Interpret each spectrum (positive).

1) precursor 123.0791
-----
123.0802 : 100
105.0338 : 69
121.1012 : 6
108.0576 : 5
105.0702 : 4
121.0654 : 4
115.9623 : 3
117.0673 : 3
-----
By mass alone: 121.0654 C8H9O+, 105.0702 C8H9+. No formula scored well. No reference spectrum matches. tR 0.0 min.

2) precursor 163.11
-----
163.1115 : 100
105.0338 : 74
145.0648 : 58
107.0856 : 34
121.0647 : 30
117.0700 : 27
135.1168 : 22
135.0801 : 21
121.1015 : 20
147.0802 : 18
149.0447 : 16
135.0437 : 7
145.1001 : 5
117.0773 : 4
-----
By mass alone: 135.1168 C10H15+, 121.1015 C9H13+, 117.0700 C9H9+, 107.0856 C8H11+. No formula scored well. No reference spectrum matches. tR 0.1 min.

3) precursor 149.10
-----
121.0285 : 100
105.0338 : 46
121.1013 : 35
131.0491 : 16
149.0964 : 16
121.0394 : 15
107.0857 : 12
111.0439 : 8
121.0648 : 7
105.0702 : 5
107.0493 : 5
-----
No formula scored well. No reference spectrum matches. tR 0.1 min.

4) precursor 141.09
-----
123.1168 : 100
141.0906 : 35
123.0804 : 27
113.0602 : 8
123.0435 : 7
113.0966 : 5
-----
By mass alone: 113.0602 C6H9O2+. No formula scored well. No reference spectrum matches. tR 0.1 min.

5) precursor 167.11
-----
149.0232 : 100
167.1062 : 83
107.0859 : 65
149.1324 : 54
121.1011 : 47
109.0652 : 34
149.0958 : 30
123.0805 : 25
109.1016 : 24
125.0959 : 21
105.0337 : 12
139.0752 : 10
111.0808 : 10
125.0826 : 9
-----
No formula scored well. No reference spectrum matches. tR 0.1 min.

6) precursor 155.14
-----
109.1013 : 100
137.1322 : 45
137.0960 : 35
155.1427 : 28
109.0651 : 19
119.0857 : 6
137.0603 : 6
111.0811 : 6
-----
By mass alone: 109.1013 C8H13+. No formula scored well. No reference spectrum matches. tR 0.1 min.

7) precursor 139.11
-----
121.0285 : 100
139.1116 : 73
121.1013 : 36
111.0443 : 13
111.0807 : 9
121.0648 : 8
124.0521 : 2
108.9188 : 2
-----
By mass alone: 121.1013 C9H13+, 111.0807 C7H11O+. No formula scored well. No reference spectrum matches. tR 0.1 min.

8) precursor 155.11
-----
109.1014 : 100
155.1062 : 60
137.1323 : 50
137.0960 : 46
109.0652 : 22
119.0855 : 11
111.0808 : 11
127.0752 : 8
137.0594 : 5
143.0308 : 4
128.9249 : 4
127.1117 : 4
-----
No formula scored well. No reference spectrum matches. tR 0.1 min.

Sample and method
Organisms in the study include: Homo sapiens, Felis catus
Instrument: qExactive
Study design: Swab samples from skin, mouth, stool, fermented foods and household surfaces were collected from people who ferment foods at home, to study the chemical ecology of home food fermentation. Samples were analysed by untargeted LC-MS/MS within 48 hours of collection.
Method: C18 reversed phase, positive mode, QExactive, data-dependent MS/MS
Extract: 70% methanol swab extract
Title: Fermentation Festival Samples GNPS
Keywords: Fermentation
Repository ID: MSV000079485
